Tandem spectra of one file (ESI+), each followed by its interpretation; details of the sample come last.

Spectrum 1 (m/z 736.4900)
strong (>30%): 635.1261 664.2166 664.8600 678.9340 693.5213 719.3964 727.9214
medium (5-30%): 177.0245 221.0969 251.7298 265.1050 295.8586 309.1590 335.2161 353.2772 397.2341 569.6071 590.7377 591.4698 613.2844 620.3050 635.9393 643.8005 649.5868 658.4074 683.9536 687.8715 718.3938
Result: Tentative composition C41H71NO8P+. Much of the strong signal is not assigned to this ion. tR 195 s.

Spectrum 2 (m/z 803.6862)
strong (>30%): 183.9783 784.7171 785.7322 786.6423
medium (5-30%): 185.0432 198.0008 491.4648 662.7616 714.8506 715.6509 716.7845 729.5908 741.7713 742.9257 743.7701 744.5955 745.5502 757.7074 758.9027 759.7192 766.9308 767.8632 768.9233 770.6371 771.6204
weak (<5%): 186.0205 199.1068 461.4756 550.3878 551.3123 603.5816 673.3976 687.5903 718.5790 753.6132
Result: Ion formula C49H91N2O6+; adduct and structure open. Another ion of the same compound would help confirm this. tR 1529 s.

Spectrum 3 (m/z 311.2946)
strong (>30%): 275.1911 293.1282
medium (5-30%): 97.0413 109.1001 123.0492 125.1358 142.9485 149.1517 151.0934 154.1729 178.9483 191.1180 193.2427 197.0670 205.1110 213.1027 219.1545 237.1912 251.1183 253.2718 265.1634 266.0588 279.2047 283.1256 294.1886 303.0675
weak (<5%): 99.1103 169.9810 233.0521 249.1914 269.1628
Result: Tentative composition C20H39O2+. Much of the strong signal is not assigned to this ion. tR 735 s.

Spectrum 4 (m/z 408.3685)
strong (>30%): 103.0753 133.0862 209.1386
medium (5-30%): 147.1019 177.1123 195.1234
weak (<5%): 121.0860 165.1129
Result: By mass alone: 147.1019 C7H15O3+, 133.0862 C6H13O3+, 103.0753 C5H11O2+. Possible markers: 133.0862 (polyethylene glycol unit). tR 540 s.

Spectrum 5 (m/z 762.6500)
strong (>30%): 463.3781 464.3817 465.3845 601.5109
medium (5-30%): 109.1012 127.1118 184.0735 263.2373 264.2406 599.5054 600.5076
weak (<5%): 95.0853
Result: Tentative composition C47H86NO6+. What was isolated is the M+2 isotope of that ion. tR 1480 s.

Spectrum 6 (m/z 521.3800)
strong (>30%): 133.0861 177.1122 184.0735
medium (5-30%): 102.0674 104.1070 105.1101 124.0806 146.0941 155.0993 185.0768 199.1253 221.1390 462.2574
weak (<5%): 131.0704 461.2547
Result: By mass alone: 133.0861 C6H13O3+, 104.1070 C5H14NO+. Possible markers: 133.0861 (polyethylene glycol unit), 104.1070 (choline). tR 448 s.

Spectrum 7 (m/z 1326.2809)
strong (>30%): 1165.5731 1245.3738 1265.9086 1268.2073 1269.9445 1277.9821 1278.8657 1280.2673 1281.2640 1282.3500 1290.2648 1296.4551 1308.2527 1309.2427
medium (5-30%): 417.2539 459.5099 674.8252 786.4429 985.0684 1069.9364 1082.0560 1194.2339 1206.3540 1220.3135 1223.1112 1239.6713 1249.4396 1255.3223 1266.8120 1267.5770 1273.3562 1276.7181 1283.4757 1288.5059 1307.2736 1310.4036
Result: Mass differences fit 2 H2O to 1290.2648, CH3NO to 1281.2640. tR 1724 s.

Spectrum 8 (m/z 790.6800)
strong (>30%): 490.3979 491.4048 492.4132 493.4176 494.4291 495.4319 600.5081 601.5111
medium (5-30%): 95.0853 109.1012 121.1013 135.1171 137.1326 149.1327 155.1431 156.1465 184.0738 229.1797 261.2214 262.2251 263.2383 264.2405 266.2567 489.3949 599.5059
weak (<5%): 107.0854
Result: By mass alone: 155.1431 C10H19O+, 149.1327 C11H17+, 137.1326 C10H17+, 135.1171 C10H15+, 121.1013 C9H13+, 109.1012 C8H13+, 95.0853 C7H11+. tR 1528 s.

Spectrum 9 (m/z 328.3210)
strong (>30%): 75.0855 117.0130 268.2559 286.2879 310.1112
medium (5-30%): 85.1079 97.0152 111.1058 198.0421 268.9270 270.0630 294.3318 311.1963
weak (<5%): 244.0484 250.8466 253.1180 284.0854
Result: Tentative composition C20H42NO2+. Much of the strong signal is not assigned to this ion. tR 888 s.

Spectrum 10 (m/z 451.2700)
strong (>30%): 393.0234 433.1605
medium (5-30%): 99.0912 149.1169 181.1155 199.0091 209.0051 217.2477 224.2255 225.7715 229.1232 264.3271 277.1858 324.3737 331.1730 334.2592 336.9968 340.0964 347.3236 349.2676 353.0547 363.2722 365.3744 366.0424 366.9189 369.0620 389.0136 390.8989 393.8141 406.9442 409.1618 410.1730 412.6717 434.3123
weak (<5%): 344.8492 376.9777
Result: By mass alone: 149.1169 C7H17O3+, 99.0912 C5H11N2+. tR 52 s.

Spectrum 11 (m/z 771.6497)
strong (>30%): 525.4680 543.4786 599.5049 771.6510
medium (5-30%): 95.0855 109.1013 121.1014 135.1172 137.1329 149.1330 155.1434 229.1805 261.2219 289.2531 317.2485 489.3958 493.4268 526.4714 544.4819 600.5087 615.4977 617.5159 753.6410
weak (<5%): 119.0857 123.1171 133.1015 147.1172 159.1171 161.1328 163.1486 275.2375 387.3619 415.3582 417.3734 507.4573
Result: C49H87O6+; most likely C49H86O6 as [M+H]+. No structure assigned. Confidence 0.86. tR 1526 s.
Peaks:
  95.0855: C7H11+
  109.1013: C8H13+
  119.0857: C9H11+
  121.1014: C9H13+
  123.1171: C9H15+
  133.1015: C10H13+
  135.1172: C10H15+
  137.1329: C10H17+
  147.1172: C11H15+
  149.1330: C11H17+
  155.1434: C10H19O+
  159.1171: C12H15+
  161.1328: C12H17+
  163.1486: C12H19+
  229.1805: C13H25O3+
  261.2219: C18H29O+
  275.2375: C19H31O+
  289.2531: C20H33O+
  317.2485: C21H33O2+
  387.3619: C27H47O+
  415.3582: C28H47O2+
  417.3734: C28H49O2+
  489.3958: C31H53O4+
  493.4268: C31H57O4+
  507.4573: C36H59O+
  525.4680: C36H61O2+
  543.4786: C36H63O3+
  599.5049: C39H67O4+ (loss of C10H20O2)
  615.4977: C39H67O5+ (loss of C10H20O)
  617.5159: C39H69O5+ (loss of C10H18O)
  753.6410: C49H85O5+ (loss of H2O)
  771.6510: C49H87O6+ precursor

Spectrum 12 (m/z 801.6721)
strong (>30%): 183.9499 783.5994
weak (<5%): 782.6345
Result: Tentative composition C49H89N2O6+. Another ion of the same compound would help confirm this. Much of the strong signal is not assigned to this ion. tR 1485 s.

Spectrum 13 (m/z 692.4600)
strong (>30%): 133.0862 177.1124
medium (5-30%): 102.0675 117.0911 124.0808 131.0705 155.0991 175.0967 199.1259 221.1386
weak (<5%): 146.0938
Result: By mass alone: 133.0862 C6H13O3+, 131.0705 C6H11O3+, 117.0911 C6H13O2+. Possible markers: 133.0862 (polyethylene glycol unit). tR 195 s.

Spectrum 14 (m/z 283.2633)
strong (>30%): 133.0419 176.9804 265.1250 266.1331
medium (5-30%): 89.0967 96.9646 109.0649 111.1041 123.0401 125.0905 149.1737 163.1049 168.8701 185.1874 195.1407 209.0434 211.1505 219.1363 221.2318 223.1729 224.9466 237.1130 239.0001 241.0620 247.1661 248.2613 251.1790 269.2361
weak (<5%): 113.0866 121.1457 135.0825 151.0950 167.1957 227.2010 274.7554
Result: Tentative composition C18H35O2+. Much of the strong signal is not assigned to this ion. tR 601 s.

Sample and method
Species: Homo sapiens
MS platform: LTQ Velos ETD
Material: blood plasma
Method: LC-MS/MS lipidomics positive mode
Clinical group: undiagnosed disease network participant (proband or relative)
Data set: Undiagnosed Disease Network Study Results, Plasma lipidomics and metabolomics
